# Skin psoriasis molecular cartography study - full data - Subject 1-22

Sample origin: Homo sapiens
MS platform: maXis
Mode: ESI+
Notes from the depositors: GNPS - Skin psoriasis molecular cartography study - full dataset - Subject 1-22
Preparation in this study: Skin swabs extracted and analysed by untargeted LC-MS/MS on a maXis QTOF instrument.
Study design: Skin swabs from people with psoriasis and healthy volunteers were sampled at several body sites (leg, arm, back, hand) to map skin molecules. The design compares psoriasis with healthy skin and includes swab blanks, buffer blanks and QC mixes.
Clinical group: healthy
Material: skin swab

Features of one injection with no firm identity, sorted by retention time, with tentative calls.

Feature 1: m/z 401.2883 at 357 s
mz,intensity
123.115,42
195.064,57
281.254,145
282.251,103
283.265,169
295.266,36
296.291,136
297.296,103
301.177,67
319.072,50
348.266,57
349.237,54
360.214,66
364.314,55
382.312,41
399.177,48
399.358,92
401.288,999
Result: Tentative composition C20H42NaO6+. This ion alone may not settle the call.

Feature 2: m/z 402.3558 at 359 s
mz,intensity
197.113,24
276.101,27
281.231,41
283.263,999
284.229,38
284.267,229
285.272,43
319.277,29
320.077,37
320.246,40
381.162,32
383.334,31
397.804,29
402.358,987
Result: Ion formula C23H48NO4+; adduct and structure open. This scan alone may not settle the call. (p = 0.92).
Fragment ions: m/z 283.263 C18H35O2+ (C5H13NO2 lost) | m/z 402.358 C23H48NO4+ precursor

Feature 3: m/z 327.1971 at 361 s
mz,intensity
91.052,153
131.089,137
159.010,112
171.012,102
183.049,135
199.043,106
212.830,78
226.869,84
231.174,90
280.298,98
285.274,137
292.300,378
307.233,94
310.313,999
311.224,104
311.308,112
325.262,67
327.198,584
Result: Tentative composition C18H31O3S+. This scan alone may not settle the call. Some main peaks are unassigned, so the spectrum may be mixed.

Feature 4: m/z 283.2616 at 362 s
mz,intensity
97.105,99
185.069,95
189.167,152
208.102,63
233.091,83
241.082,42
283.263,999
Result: Tentative composition C18H35O2+. Possibly formed in the source.

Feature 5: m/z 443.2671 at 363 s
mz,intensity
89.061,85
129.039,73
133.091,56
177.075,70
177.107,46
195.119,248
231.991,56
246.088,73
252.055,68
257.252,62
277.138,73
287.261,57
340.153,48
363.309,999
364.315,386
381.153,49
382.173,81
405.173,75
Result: [M+H]+ of C20H42O8S; a weak lead is CCCCCCCCCCCCOCCOCCOCCOCCOS(=O)(=O)O or something close to it. This scan alone may not settle the call. (p = 0.60).
Chance of each structure for C20H42O8S [M+H]+: CCCCCCCCCCCCOCCOCCOCCOCCOS(=O)(=O)O 0.60 | not listed 0.40
Fragment ions: m/z 177.075 C7H13O5+ | m/z 195.119 C12H19S+ | m/z 363.309 C20H43O5+ (SO3 lost)

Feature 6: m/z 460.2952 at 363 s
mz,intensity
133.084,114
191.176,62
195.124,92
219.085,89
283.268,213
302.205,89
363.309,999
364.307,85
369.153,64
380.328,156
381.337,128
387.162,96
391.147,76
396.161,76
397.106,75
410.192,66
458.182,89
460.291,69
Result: [M+NH4]+ of C20H42O8S; a weak lead is CCCCCCCCCCCCOCCOCCOCCOCCOS(=O)(=O)O or something close to it. This scan alone may not settle the call. (p = 0.57).
Chance of each structure for C20H42O8S [M+NH4]+: CCCCCCCCCCCCOCCOCCOCCOCCOS(=O)(=O)O 0.57 | not listed 0.43
Fragment ions: m/z 195.124 C8H19O5+ | m/z 363.309 C20H43O5+ (H3NO3S lost) | m/z 364.307 C19H42NO5+ (CH4O3S lost) | m/z 460.291 C20H46NO8S+ precursor

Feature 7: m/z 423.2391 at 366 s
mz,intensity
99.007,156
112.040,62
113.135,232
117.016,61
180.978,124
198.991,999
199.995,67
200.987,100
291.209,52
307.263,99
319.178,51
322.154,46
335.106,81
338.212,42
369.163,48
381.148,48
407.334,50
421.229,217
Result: [M+H]+ of C20H38O7S; best candidate, uncertain: Docusate, CCCCC(CC)COC(=O)CC(C(=O)OCC(CC)CCCC)S(=O)(=O)O. Class: Fatty Acyls. This scan alone may not settle the call. (p = 0.54).
Chance of each structure for C20H38O7S [M+H]+: Docusate, CCCCC(CC)COC(=O)CC(C(=O)OCC(CC)CCCC)S(=O)(=O)O 0.54 | 1,4-dioctoxy-1,4-dioxobutane-2-sulfonic acid, CCCCCCCCOC(=O)CC(C(=O)OCCCCCCCC)S(=O)(=O)O 0.05 | not listed 0.41
Fragment ions: m/z 99.007 C4H3O3+ | m/z 198.991 C4H7O7S+

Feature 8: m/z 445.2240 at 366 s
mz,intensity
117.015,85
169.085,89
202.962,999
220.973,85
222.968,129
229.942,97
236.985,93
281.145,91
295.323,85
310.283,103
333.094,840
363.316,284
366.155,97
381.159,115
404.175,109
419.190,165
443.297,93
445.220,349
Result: [M+Na]+ of C20H38O7S; a weak lead is Docusate, CCCCC(CC)COC(=O)CC(C(=O)OCC(CC)CCCC)S(=O)(=O)O or something close to it. Some main peaks are unassigned, so the spectrum may be mixed.

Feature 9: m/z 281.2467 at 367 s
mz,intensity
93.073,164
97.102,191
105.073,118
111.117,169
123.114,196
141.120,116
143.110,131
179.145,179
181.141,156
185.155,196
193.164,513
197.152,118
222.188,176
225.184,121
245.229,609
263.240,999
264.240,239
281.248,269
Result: Likely formula C18H32O2 ([M+H]+, ion C18H33O2+).

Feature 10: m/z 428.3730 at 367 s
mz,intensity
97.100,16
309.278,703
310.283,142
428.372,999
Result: Ion formula C25H50NO4+; adduct and structure open. This scan alone may not settle the call. (p = 0.97).
Chance of each structure for C25H50NO4 [M]+: CCCCCCCCC=CCCCCCCCC(=O)OCC[N+](C)(CCO)CCO 0.10 | CCCCCCCCCCCCCCCC(CC(=O)OCC[N+](C)(C)C)OC(C)=O (in silico) 0.05 | not listed 0.85
Fragment ions: m/z 309.278 C20H37O2+ (C5H13NO2 lost) | m/z 428.372 C25H50NO4+ precursor

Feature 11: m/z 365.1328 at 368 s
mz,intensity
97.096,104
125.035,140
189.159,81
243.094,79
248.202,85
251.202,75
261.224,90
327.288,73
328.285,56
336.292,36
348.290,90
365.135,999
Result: Tentative composition C20H22NaO5+. This scan alone may not settle the call.

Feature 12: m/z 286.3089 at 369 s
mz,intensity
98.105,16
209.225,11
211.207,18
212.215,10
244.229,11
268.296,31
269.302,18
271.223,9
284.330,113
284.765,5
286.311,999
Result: Tentative composition C18H40NO+. This scan alone may not settle the call.

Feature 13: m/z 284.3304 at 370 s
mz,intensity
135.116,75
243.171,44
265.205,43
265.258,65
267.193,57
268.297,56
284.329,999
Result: Tentative composition C19H42N+.

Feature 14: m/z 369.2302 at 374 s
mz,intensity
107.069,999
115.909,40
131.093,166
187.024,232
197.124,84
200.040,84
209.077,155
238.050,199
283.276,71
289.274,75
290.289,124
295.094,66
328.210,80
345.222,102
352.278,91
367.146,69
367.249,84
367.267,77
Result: Likely formula C17H36O6S ([M+H]+, ion C17H37O6S+). Class: Organic sulfuric acids and derivatives. This scan alone may not settle the call. (p = 0.80).
Chance of each structure for C17H36O6S [M+H]+: 2-(2-tridecoxyethoxy)ethyl hydrogen sulfate, CCCCCCCCCCCCCOCCOCCOS(=O)(=O)O 0.33 | 2-(2-tridecan-2-yloxyethoxy)ethyl hydrogen sulfate, CCCCCCCCCCCC(C)OCCOCCOS(=O)(=O)O 0.09 | not listed 0.58
Fragment ions: m/z 107.069 C4H11O3+ | m/z 289.274 C17H37O3+ (SO3 lost)

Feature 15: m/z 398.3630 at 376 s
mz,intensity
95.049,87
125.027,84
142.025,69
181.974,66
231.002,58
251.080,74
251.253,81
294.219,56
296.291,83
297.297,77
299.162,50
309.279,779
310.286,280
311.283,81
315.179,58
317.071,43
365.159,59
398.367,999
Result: Tentative formulas, best first: C24H48NO3+, score 0.55. Top candidate: [M+H]+ of C24H47NO3. Under C24H48NO3+: peaks explained: 309.279 C20H37O2+, 95.049 C6H7O+. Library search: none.

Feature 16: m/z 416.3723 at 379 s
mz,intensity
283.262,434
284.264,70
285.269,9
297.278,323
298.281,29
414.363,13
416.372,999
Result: Tentative composition C24H50NO4+. (p = 0.71).
Fragment ions: m/z 283.262 C18H35O2+ (C6H15NO2 lost) | m/z 297.278 C19H37O2+ (C5H13NO2 lost) | m/z 416.372 C24H50NO4+ precursor

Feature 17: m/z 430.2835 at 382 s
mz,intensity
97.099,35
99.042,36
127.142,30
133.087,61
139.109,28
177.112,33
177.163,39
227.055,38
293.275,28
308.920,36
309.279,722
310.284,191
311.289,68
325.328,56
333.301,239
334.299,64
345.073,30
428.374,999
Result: Tentative composition C19H44NO7S+. This ion alone may not settle the call.

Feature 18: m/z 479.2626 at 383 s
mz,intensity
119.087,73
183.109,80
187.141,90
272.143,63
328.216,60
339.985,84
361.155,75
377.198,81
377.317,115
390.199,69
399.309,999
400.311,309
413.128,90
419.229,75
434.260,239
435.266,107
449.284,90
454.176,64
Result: [M+Na]+ of C21H44O8S; probably CCCCCCCCCCCCCOCCOCCOCCOCCOS(=O)(=O)O or a near isomer. This scan alone may not settle the call. (p = 0.71).
Chance of each structure for C21H44O8S [M+Na]+: CCCCCCCCCCCCCOCCOCCOCCOCCOS(=O)(=O)O 0.71 | not listed 0.29
Fragment ions: m/z 119.087 C9H11+ | m/z 399.309 C21H44NaO5+ (SO3 lost)

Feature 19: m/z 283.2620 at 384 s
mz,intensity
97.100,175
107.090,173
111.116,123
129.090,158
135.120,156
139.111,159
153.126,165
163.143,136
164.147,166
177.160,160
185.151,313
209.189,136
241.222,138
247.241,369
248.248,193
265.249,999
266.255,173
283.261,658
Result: Ion formula C18H35O2+; adduct and structure open.

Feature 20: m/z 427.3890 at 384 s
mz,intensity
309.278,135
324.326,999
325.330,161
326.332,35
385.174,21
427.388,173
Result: [M+H]+ of C25H50N2O3; a weak lead is carboxymethyl-dimethyl-[3-(octadecanoylamino)propyl]azanium, CCCCCCCCCCCCCCCCCC(=O)NCCC[N+](C)(C)CC(=O)[O-] or something close to it. (p = 0.68).
Chance of each structure for C25H50N2O3 [M+H]+: carboxymethyl-dimethyl-[3-(octadecanoylamino)propyl]azanium, CCCCCCCCCCCCCCCCCC(=O)NCCC[N+](C)(C)CC(=O)[O-] 0.68 | CC(C)CCCCCCCCCCCCCCC(=O)NCCC[N+](C)(C)CC(=O)[O-] 0.06 | not listed 0.26
Fragment ions: m/z 309.278 C20H37O2+ (C5H14N2O lost) | m/z 324.326 C21H42NO+ (C4H9NO2 lost) | m/z 427.388 C25H51N2O3+ precursor

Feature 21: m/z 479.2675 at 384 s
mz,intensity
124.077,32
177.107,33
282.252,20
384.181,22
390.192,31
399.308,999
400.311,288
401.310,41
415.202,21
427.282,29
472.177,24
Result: [M+Na]+ of C21H44O8S; a weak lead is CCCCCCCCCCCCCOCCOCCOCCOCCOS(=O)(=O)O or something close to it. This scan alone may not settle the call. (p = 0.69).
Chance of each structure for C21H44O8S [M+Na]+: CCCCCCCCCCCCCOCCOCCOCCOCCOS(=O)(=O)O 0.69 | not listed 0.31
Fragment ions: m/z 399.308 C21H44NaO5+ (SO3 lost)

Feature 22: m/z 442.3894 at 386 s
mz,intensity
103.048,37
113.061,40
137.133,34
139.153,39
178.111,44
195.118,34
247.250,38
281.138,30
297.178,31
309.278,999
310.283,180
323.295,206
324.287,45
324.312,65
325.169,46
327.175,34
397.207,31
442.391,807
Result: Ion formula C26H52NO4+; adduct and structure open. This scan alone may not settle the call. (p = 0.91).
Fragment ions: m/z 309.278 C20H37O2+ (C6H15NO2 lost) | m/z 323.295 C21H39O2+ (C5H13NO2 lost) | m/z 442.391 C26H52NO4+ precursor

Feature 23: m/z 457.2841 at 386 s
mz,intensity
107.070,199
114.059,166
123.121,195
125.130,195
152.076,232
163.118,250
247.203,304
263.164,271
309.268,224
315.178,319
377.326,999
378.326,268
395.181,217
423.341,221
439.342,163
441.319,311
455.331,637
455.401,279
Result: Tentative composition C21H45O8S+. This scan alone may not settle the call. Some main peaks are unassigned, so the spectrum may be mixed.

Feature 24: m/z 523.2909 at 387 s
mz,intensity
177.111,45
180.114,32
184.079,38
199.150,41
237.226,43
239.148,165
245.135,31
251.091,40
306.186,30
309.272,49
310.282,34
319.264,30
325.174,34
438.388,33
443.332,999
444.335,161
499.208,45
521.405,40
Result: [M+Na]+ of C23H48O9S; a weak lead is CCCCCCCCCCCCCOCCOCCOCCOCCOCCOS(=O)(=O)O or something close to it. This scan alone may not settle the call. (p = 0.54).
Chance of each structure for C23H48O9S [M+Na]+: CCCCCCCCCCCCCOCCOCCOCCOCCOCCOS(=O)(=O)O 0.54 | not listed 0.46
Fragment ions: m/z 177.111 C8H17O4+ | m/z 199.150 C12H23S+ | m/z 443.332 C23H48NaO6+ (SO3 lost)

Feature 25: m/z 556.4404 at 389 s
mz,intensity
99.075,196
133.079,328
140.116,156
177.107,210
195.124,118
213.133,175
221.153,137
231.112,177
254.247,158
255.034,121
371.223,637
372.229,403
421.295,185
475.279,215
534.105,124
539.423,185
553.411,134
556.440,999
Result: Tentative composition C28H62NO9+. Some main peaks are unassigned, so the spectrum may be mixed.
